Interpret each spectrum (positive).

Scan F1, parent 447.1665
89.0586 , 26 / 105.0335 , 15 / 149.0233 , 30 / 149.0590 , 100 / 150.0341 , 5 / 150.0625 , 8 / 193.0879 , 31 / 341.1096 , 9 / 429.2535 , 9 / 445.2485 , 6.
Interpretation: Best ion formula, uncertain: C23H27O9+. A better scan would help confirm this. RT = 4.5 min.
Fragment ions: 89.0586 C4H9O2+; 105.0335 C7H5O+; 149.0233 C8H5O3+; 149.0590 C9H9O2+

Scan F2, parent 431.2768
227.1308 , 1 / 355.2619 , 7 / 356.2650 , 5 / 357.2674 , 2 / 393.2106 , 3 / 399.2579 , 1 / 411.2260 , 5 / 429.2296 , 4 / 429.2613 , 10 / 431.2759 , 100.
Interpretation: Ion formula C24H40NaO5+; adduct and structure open. RT = 4.5 min

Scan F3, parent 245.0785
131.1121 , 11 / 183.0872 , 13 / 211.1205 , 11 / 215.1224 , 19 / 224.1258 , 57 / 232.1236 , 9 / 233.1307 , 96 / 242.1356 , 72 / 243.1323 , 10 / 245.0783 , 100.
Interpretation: Best ion formula, uncertain: C12H14NaO4+. A better scan would help confirm this. Some main peaks are unassigned, so the spectrum may be mixed. RT = 4.5 min

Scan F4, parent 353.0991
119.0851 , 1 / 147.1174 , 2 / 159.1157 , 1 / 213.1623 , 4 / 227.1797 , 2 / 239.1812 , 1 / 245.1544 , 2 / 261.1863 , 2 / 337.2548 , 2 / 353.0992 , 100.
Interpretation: Best ion formula, uncertain: C18H18NaO6+. RT = 4.6 min

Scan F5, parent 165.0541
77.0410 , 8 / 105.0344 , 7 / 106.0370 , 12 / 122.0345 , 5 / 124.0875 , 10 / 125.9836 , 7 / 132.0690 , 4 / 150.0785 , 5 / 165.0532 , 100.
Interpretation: Ion formula C9H9O3+; adduct and structure open. A better scan would help confirm this. RT = 4.6 min

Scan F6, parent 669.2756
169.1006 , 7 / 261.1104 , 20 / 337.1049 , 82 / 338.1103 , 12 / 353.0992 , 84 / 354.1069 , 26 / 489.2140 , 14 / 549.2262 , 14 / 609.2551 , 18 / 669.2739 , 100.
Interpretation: Best ion formula, uncertain: C30H46NaO15+. A better scan would help confirm this. RT = 4.6 min.
Fragment ions: 169.1006 C13H13+; 609.2551 C30H41O13+ loss of H5NaO2; 669.2739 C30H46NaO15+ precursor

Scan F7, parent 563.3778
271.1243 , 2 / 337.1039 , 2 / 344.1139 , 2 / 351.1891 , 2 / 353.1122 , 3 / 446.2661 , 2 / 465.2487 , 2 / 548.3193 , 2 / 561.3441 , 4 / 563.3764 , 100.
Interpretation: Best ion formula, uncertain: C27H56NaO10+. This ion alone may not settle the call. RT = 4.6 min

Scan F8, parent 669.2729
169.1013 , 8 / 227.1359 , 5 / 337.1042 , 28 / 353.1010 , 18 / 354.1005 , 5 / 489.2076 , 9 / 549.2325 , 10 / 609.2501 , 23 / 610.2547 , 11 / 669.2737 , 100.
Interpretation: Best ion formula, uncertain: C30H46NaO15+. A better scan would help confirm this. RT = 4.6 min.
Fragment ions: 169.1013 C13H13+; 353.1010 C20H17O6+; 489.2076 C24H34NaO9+; 549.2325 C28H37O11+; 609.2501 C28H42NaO13+ loss of C2H4O2; 669.2737 C30H46NaO15+ precursor

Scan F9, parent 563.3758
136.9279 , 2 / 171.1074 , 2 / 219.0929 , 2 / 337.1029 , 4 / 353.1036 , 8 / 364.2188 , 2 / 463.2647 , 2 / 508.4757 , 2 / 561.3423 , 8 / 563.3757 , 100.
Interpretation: Ion formula C27H56NaO10+; adduct and structure open. This ion alone may not settle the call. RT = 4.6 min

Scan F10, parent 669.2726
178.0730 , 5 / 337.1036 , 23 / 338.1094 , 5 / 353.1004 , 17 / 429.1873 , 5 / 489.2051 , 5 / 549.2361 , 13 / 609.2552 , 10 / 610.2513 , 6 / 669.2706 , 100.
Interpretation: Best ion formula, uncertain: C30H46NaO15+. A better scan would help confirm this. RT = 4.6 min.
Fragment ions: 353.1004 C20H17O6+; 429.1873 C22H30NaO7+; 609.2552 C30H41O13+ loss of H5NaO2; 669.2706 C30H46NaO15+ precursor

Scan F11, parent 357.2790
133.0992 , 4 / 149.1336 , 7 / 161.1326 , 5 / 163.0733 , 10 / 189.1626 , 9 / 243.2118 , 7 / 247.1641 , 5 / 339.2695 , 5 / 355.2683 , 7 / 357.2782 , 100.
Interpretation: Ion formula C24H37O2+; adduct and structure open. RT = 4.7 min

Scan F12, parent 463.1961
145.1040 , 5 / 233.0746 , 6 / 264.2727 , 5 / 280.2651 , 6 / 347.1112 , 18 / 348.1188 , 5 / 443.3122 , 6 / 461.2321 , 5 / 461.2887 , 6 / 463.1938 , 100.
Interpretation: Best ion formula, uncertain: C24H31O9+. RT = 4.7 min

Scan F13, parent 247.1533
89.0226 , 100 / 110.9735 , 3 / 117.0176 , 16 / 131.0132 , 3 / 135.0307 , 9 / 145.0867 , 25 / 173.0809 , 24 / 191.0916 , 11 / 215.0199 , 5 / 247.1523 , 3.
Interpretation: Ion C12H23O5+, likely [M+H]+ of C12H22O5; structure open. A better scan would help confirm this. RT = 4.7 min.
Fragment ions: 89.0226 C3H5O3+; 117.0176 C4H5O4+; 145.0867 C7H13O3+; 173.0809 C8H13O4+ loss of C4H10O; 191.0916 C8H15O5+ loss of C4H8; 247.1523 C12H23O5+ precursor
Structure candidates for C12H22O5 [M+H]+, most likely first: dibutyl (s)-malate, CCCCOC(=O)CC(O)C(=O)OCCCC: 15%; butyl 2-(2-butoxy-2-oxoethoxy)acetate, CCCCOC(=O)COCC(=O)OCCCC: 5%; other: 80%

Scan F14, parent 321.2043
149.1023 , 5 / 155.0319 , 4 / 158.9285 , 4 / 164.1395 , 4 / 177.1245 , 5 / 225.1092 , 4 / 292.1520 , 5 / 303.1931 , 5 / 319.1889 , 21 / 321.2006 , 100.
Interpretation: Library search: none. No confident formula. Losses from the precursor: H2O to 303.1931. Fragments with one fitting formula: 164.1395 C6H18N3O2+. RT = 4.7 min

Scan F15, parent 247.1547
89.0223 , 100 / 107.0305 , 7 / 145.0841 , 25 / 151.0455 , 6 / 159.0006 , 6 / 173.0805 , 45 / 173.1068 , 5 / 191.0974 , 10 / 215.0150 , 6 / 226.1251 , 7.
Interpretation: Best ion formula, uncertain: C12H23O5+. A better scan would help confirm this. RT = 4.7 min.
Fragment ions: 89.0223 C3H5O3+; 173.0805 C8H13O4+ loss of C4H10O
Structure candidates for C12H22O5 [M+H]+, most likely first: butyl 2-(2-butoxy-2-oxoethoxy)acetate, CCCCOC(=O)COCC(=O)OCCCC: 21%; dibutyl (s)-malate, CCCCOC(=O)CC(O)C(=O)OCCCC: 6%; other: 73%

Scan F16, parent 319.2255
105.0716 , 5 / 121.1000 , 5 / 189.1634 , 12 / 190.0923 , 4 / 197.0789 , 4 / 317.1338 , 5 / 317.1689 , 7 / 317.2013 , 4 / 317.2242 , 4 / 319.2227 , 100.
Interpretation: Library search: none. No confident formula. RT = 4.7 min

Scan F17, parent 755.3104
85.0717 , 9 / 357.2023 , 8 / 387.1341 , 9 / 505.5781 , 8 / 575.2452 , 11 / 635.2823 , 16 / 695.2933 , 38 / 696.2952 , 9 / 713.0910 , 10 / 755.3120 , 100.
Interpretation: Best ion formula, uncertain: C34H52NaO17+. RT = 4.8 min

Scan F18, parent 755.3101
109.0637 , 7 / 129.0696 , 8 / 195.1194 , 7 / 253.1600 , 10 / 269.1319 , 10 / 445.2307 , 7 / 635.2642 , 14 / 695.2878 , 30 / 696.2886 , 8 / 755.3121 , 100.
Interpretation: Ion formula C34H52NaO17+; adduct and structure open. A better scan would help confirm this. RT = 4.8 min.
Fragment ions: 109.0637 C7H9O+; 129.0696 C10H9+; 269.1319 C21H17+; 695.2878 C32H48NaO15+ loss of C2H4O2; 755.3121 C34H52NaO17+ precursor

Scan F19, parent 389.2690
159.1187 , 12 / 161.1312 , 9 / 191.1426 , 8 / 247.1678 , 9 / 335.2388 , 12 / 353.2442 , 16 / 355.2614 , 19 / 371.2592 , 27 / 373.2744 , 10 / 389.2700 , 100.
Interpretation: Ion formula C24H37O4+; adduct and structure open. RT = 4.8 min

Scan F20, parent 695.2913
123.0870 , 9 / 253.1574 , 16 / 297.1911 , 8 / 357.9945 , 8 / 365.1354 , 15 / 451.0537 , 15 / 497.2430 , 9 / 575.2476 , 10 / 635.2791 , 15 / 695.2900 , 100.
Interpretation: Best ion formula, uncertain: C32H48NaO15+. A better scan would help confirm this. RT = 4.8 min

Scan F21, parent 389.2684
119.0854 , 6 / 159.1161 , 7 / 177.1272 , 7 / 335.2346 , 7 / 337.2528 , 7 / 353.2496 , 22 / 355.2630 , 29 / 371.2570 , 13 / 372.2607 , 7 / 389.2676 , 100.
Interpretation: Ion C24H37O4+, likely [M+H]+ of C24H36O4; structure open. RT = 4.8 min

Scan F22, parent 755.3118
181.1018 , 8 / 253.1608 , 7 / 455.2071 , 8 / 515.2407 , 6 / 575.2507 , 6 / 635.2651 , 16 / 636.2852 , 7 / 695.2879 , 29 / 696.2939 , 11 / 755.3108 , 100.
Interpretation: Best ion formula, uncertain: C34H52NaO17+. A better scan would help confirm this. RT = 4.8 min

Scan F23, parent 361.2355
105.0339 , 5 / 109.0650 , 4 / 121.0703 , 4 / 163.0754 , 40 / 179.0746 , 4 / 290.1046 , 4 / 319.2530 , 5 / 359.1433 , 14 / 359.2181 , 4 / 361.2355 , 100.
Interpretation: Best ion formula, uncertain: C20H34NaO4+. A better scan would help confirm this. RT = 4.8 min

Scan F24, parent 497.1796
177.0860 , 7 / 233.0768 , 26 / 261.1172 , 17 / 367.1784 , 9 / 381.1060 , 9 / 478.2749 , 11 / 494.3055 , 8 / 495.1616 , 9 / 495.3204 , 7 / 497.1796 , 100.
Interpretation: Best ion formula, uncertain: C25H30NaO9+. A better scan would help confirm this. RT = 4.8 min

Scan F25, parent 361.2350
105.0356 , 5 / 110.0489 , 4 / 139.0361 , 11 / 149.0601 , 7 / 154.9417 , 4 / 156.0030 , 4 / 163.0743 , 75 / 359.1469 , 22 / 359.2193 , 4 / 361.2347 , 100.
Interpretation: Best ion formula, uncertain: C20H34NaO4+. RT = 4.8 min.
Fragment ions: 139.0361 C5H8NaO3+; 149.0601 C9H9O2+; 163.0743 C10H11O2+; 361.2347 C20H34NaO4+ precursor

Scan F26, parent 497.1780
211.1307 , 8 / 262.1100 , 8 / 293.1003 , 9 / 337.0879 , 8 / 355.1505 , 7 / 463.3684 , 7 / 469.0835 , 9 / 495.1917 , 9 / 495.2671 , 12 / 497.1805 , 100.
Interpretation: Best ion formula, uncertain: C25H30NaO9+. A better scan would help confirm this. RT = 4.9 min

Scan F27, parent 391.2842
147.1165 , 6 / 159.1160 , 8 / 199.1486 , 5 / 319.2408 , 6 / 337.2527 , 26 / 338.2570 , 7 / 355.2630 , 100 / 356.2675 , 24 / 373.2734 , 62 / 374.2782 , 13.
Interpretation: [M+H-H2O]+ of C24H40O5; probably cholic acid, CC(CCC(=O)O)C1CCC2C3C(O)CC4CC(O)CCC4(C)C3CC(O)C12C or a near isomer. Likely class: Steroids and steroid derivatives. RT = 4.9 min.
Fragment ions: 147.1165 C11H15+; 159.1160 C12H15+; 199.1486 C15H19+; 319.2408 C24H31+ loss of H8O4; 337.2527 C24H33O+ loss of 3 H2O; 355.2630 C24H35O2+ loss of 2 H2O; 373.2734 C24H37O3+ loss of H2O
Structure candidates, most likely first: cholic acid, CC(CCC(=O)O)C1CCC2C3C(O)CC4CC(O)CCC4(C)C3CC(O)C12C as [M+H-H2O]+: 36%; CC(CCC(=O)O)C1CCC2C3CCC4CC(O)CCC4(C)C34OC4CC12C as [M+H]+: 4%; 3beta-Hydroxy-11-oxo-5beta-cholan-24-oic Acid, CC(CCC(=O)O)C1CCC2C3CCC4CC(O)CCC4(C)C3C(=O)CC12C as [M+H]+: 4%; CC(CCC(=O)O)C1CCC2C3C(O)CC4CC(O)CCC4(C)C3C(O)CC12C as [M+H-H2O]+: 4%; 3alpha,12alpha,15alpha-Trihydroxy-5beta-cholan-24-oic Acid, CC(CCC(=O)O)C1CC(O)C2C3CCC4CC(O)CCC4(C)C3CC(O)C12C as [M+H-H2O]+: 4%; other: 48%

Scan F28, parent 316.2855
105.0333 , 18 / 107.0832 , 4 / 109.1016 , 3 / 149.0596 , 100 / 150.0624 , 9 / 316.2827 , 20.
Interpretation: Best ion formula, uncertain: C18H38NO3+. A better scan would help confirm this. RT = 4.9 min

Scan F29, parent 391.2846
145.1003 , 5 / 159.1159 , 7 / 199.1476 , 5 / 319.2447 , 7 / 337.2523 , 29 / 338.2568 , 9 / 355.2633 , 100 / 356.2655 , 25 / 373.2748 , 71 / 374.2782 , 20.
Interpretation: Tentatively 12-Ketolithocholic acid, CC(CCC(=O)O)C1CCC2C3CCC4CC(O)CCC4(C)C3CC(=O)C12C (C24H38O4, [M+H]+). Likely class: Steroids and steroid derivatives. RT = 4.9 min.
Fragment ions: 145.1003 C11H13+; 159.1159 C12H15+; 199.1476 C15H19+; 337.2523 C24H33O+ loss of 3 H2O; 355.2633 C24H35O2+ loss of 2 H2O
Structure candidates for C24H38O4 [M+H]+, most likely first: 12-Ketolithocholic acid, CC(CCC(=O)O)C1CCC2C3CCC4CC(O)CCC4(C)C3CC(=O)C12C: 57%; CC(CCC(=O)O)C1CCC2C3CCC4CCCCC4(C)C3C(=O)C(O)C12C: 7%; 3beta-Hydroxy-11-oxo-5beta-cholan-24-oic Acid, CC(CCC(=O)O)C1CCC2C3CCC4CC(O)CCC4(C)C3C(=O)CC12C: 4%; 3a,7k-chenodeoxy-cholic-acid, CC(CCC(=O)O)C1CCC2C3C(=O)CC4CC(O)CCC4(C)C3CCC12C: 4%; 7beta-Hydroxy-12-oxo-5beta-cholan-24-oic Acid, CC(CCC(=O)O)C1CCC2C3C(O)CC4CCCCC4(C)C3CC(=O)C12C: 4%; other: 24%

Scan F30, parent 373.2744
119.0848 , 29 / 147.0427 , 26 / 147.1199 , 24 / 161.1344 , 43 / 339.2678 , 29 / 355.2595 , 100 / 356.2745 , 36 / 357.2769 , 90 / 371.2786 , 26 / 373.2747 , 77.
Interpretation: Ion formula C24H37O3+; adduct and structure open. RT = 4.9 min

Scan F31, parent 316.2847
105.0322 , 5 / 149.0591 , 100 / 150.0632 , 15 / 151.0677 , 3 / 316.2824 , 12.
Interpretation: Best ion formula, uncertain: C18H38NO3+. A better scan would help confirm this. RT = 4.9 min

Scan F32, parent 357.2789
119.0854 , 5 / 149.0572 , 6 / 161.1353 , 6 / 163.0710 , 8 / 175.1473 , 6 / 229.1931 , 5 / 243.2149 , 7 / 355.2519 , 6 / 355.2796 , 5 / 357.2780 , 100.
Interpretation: Ion formula C24H37O2+; adduct and structure open. A better scan would help confirm this. RT = 4.9 min

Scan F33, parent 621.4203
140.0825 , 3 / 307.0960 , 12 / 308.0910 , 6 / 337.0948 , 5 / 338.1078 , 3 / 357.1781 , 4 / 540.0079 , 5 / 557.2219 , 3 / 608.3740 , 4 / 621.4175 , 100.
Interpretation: Best ion formula, uncertain: C30H62NaO11+. This ion alone may not settle the call. RT = 4.9 min

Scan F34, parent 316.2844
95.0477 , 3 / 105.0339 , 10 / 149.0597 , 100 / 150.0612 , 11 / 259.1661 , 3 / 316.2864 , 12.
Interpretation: Best ion formula, uncertain: C18H38NO3+. A better scan would help confirm this. RT = 4.9 min

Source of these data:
Species: Homo sapiens
Mass spectrometer: maXis
Material: feces
Title: Danone fermentation study
